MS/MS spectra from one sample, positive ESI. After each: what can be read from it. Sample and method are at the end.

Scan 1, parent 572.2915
strong (>30%): 230.139 [C11H20NO4+] 258.134 [C12H20NO5+] 276.144 [C12H22NO6+]
medium (5-30%): 132.102 [C6H14NO2+] 143.071 [C7H11O3+] 144.102 [C7H14NO2+] 210.112 [C11H16NO3+] 248.149 [C11H22NO5+] 259.137 277.148
weak (<5%): 85.028 [C4H5O2+] 86.096 97.028 [C5H5O2+] 113.059 [C6H9O2+] 127.038 [C6H7O3+] 155.070 [C8H11O3+] 185.079 212.127 231.141 240.123 249.155 278.152
Result: Tentative composition C24H46NO14+. tR 178 s.

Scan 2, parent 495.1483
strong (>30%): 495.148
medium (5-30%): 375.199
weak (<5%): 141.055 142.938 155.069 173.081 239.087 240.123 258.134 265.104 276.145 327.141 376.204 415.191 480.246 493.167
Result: Precursor loses SO3 to 415.191. Tentative formulas, best first: C25H30NaO5P2+ 0.08. tR 192 s.

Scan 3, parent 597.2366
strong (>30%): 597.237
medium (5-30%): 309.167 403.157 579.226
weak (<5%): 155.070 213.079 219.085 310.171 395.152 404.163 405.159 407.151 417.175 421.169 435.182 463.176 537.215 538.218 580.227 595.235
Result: Precursor loses H2O to 579.226, C2H4O2 to 537.215. Tentative formulas, best first: C32H37O11+ 0.79. Top candidate: [M+H]+ of C32H36O11. Under C32H37O11+: fragment formulas: 579.226 C32H35O10+, 537.215 C30H33O9+, 463.176 C27H27O7+, 417.175 C19H29O10+, 155.070 C8H11O3+. tR 199 s.

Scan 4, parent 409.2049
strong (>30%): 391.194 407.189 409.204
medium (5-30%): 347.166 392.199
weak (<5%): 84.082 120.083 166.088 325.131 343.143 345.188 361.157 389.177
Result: Precursor loses H2O to 391.194. Tentative formulas, best first: C23H26FN4O2+ 0.78; C20H27F2N4O3+ 0.14. Top candidate: [M+H]+ of C23H25FN4O2. Under C23H26FN4O2+: fragments: 391.194 C23H24FN4O+, 347.166 C21H20FN4+. tR 200 s.

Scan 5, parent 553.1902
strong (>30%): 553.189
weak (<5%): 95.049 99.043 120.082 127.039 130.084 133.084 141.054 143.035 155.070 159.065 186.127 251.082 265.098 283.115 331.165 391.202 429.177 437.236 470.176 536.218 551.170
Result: Tentative formulas, best first: C25H34ClN4O6S+ 0.10. tR 202 s.

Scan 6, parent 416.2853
strong (>30%): 89.060 [C4H9O2+] 133.086 [C6H13O3+] 177.112 [C8H17O4+] 193.066 371.228 [C16H35O9+ loss of C2H7N]
medium (5-30%): 103.039 [C4H7O3+] 131.028 149.038 175.056 194.071 195.062 219.083 263.106 327.199 [C14H31O8+ loss of C4H11NO] 372.236 395.190 416.286 [C18H42NO9+ precursor]
weak (<5%): 87.045 [C4H7O2+] 229.145 239.150 [C10H23O6+] 283.178 [C12H27O7+] 307.137
Result: Ion C18H42NO9+, likely [M+NH4]+ of C18H38O9; structure open. Likely class: Organooxygen compounds. tR 207 s.
Possible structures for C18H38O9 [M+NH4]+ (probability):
3,6,9,12,15,18,21,24-octaoxahexacosan-1-ol, CCOCCOCCOCCOCCOCCOCCOCCOCCO: 0.41
other: 0.59

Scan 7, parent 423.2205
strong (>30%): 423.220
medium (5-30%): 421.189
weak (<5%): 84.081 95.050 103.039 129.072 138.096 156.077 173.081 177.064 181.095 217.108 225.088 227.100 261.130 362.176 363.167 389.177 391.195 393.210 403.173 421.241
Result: Precursor loses CH4O to 391.195. Small ions: 84.081 C5H10N+. tR 213 s.

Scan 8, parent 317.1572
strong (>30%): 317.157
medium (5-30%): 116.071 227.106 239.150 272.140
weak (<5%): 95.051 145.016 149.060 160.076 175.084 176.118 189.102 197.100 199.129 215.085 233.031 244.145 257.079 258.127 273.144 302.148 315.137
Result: Small ions: 116.071 C5H10NO2+. tR 213 s.

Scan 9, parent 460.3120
strong (>30%): 89.060 [C4H9O2+] 133.086 [C6H13O3+] 177.112 [C8H17O4+] 193.065 195.061 415.255 [C18H39O10+ loss of C2H7N]
medium (5-30%): 134.088 149.040 175.055 219.080 221.137 [C10H21O5+] 227.107 [C15H15O2+] 263.107 307.132 371.225 [C16H35O9+ loss of C4H11NO] 416.260 439.212 460.313 [C20H46NO10+ precursor]
weak (<5%): 125.020 131.070 [C6H11O3+] 178.114 440.216
Result: Ion C20H46NO10+, likely [M+NH4]+ of C20H42O10; structure open. Likely class: Organooxygen compounds. tR 214 s.
Possible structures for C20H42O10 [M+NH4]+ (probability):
PEG-10EO, CCOCCOCCOCCOCCOCCOCCOCCOCCOCCO: 0.54
other: 0.46

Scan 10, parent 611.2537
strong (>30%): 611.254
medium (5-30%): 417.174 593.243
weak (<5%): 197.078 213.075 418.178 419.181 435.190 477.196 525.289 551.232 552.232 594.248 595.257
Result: Precursor loses H2O to 593.243, C2H4O2 to 551.232. Tentative formulas, best first: C31H39N4O7S+ 0.10. tR 219 s.

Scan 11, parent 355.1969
strong (>30%): 117.054 [C5H9O3+]
medium (5-30%): 84.081 87.044 [C4H7O2+] 89.059 [C4H9O2+] 118.057 124.075 133.085 [C6H13O3+] 148.076 164.068 176.073 180.066 214.107 249.120 277.115
weak (<5%): 99.041 116.072 136.076 177.070 180.103 193.096 215.109 218.080
Result: [M+H]+ of C15H30O9; best candidate, uncertain: COC(=O)COCCOCCOCCOCCOCCOCCO. This scan alone may not settle the call. tR 220 s.
Possible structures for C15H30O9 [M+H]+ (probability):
COC(=O)COCCOCCOCCOCCOCCOCCO: 0.54
other: 0.46

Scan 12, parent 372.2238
strong (>30%): 117.055 [C5H9O3+]
medium (5-30%): 84.081 86.097 87.043 [C4H7O2+] 89.060 [C4H9O2+] 118.058 133.086 [C6H13O3+] 161.081 [C7H13O4+] 177.114 [C8H17O4+] 215.137 227.107 249.116 252.136 270.149 305.154 312.159
weak (<5%): 110.072 180.102 [C10H14NO2+] 197.130 268.163 294.147 315.172
Result: Tentative composition C15H34NO9+. Likely class: Carboxylic acids and derivatives. tR 220 s.
Possible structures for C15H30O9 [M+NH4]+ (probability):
O=C(O)CCOCCOCCOCCOCCOCCOCCO: 0.40
COCC(=O)OCCOCCOCCOCCOCCOCCO: 0.15
COC(=O)COCCOCCOCCOCCOCCOCCO: 0.12
other: 0.33

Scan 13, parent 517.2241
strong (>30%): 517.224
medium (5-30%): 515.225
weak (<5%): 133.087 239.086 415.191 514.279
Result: Tentative composition C22H38NaO12+. This scan alone may not settle the call. tR 224 s.

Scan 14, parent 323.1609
strong (>30%): 136.076 [C8H10NO+] 164.071 [C9H10NO2+]
medium (5-30%): 124.076 [C7H10NO+] 165.074 182.081 [C9H12NO3+]
weak (<5%): 96.081 137.079
Result: Tentative composition C16H23N2O5+. tR 225 s.

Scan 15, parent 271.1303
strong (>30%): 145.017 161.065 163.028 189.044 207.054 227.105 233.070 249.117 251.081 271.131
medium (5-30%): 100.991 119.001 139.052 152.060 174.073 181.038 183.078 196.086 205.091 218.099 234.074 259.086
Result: Reads as calcium adduct ion (CaC9H24N2O3Na+). tR 227 s.

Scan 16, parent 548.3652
strong (>30%): 89.060 [C4H9O2+] 133.086 [C6H13O3+] 177.112 [C8H17O4+] 503.306 [C22H47O12+ loss of C2H7N] 548.365 [C24H54NO12+ precursor]
medium (5-30%): 87.044 [C4H7O2+] 134.089 175.055 193.065 [C14H9O+] 195.061 221.137 [C10H21O5+] 265.166 [C12H25O6+] 271.131 [C17H19O3+] 504.311 527.264 528.267
weak (<5%): 131.070 [C6H11O3+] 175.096 [C8H15O4+] 219.081 [C16H11O+] 283.177 [C12H27O7+] 415.256 459.282 [C20H43O11+ loss of C4H11NO]
Result: Ion C24H54NO12+, likely [M+NH4]+ of C24H50O12; structure open. Likely class: Organooxygen compounds. tR 227 s.
Possible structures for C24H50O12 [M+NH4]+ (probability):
CCOCCOCCOCCOCCOCCOCCOCCOCCOCCOCCOCCO (in silico): 0.17
other: 0.83

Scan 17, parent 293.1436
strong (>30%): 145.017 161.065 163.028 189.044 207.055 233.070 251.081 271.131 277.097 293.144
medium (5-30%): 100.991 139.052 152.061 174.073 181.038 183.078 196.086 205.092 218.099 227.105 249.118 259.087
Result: Reads as calcium adduct ion (CaC15H25O3+). tR 233 s.

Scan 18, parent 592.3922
strong (>30%): 89.059 [C4H9O2+] 133.086 [C6H13O3+] 177.113 [C8H17O4+] 539.272
medium (5-30%): 87.045 [C4H7O2+] 103.038 [C4H7O3+] 111.047 113.060 [C6H9O2+] 131.070 [C6H11O3+] 147.064 [C6H11O4+] 155.071 [C8H11O3+] 161.044 [C6H9O5+] 175.097 [C8H15O4+] 180.103 [C10H14NO2+] 191.092 [C8H15O5+] 205.071 [C8H13O6+] 221.138 [C10H21O5+] 509.292 525.294 547.331 [C24H51O13+ loss of C2H7N] 590.257 592.387 [C26H58NO13+ precursor]
Result: [M+NH4]+ of C26H54O13; a weak lead is OCCOCCOCCOCCOCCOCCCCOCCOCCOCCOCCOCCOCCO or something close to it. tR 234 s.
Possible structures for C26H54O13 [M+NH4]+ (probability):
OCCOCCOCCOCCOCCOCCCCOCCOCCOCCOCCOCCOCCO: 0.40
other: 0.60

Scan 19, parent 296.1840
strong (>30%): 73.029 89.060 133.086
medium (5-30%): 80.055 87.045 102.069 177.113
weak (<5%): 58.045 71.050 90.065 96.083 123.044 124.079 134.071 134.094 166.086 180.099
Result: Small ions: 89.060 C4H9O2+, 87.045 C4H7O2+, 73.029 C3H5O2+. Tentative formulas, best first: C16H26NO4+ 0.14. tR 237 s.

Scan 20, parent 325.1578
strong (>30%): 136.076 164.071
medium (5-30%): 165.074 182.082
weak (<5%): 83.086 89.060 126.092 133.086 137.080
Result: Tentative formulas, best first: C16H25N2O3S+ 0.09. tR 240 s.

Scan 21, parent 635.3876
strong (>30%): 89.060 [C4H9O2+] 133.086 [C6H13O3+] 177.113 [C8H17O4+]
medium (5-30%): 87.044 [C4H7O2+] 131.071 [C6H11O3+] 134.090 175.097 [C8H15O4+]
weak (<5%): 90.063 178.116 221.140
Result: [M+H]+ of C28H58O15, probably HO-PEG14-OH, OCCOCCOCCOCCOCCOCCOCCOCCOCCOCCOCCOCCOCCOCCO. Likely class: Organooxygen compounds. tR 242 s.
Possible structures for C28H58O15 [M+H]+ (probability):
HO-PEG14-OH, OCCOCCOCCOCCOCCOCCOCCOCCOCCOCCOCCOCCOCCOCCO: 0.82
other: 0.18

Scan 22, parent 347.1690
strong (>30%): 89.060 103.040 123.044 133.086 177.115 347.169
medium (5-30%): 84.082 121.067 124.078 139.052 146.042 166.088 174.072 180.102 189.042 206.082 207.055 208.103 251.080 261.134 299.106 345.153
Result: Small ions: 89.060 C4H9O2+, 84.082 C5H10N+. tR 244 s.

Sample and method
Species: Homo sapiens
Mass spectrometer: maXis
Study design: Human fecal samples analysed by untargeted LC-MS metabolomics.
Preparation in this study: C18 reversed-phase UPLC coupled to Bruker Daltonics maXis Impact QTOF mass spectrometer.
Method: C18 reversed-phase UPLC, Bruker maXis Impact QTOF
Material: feces
Data set: ONR - Human- QTOF
Tags: human, fecal
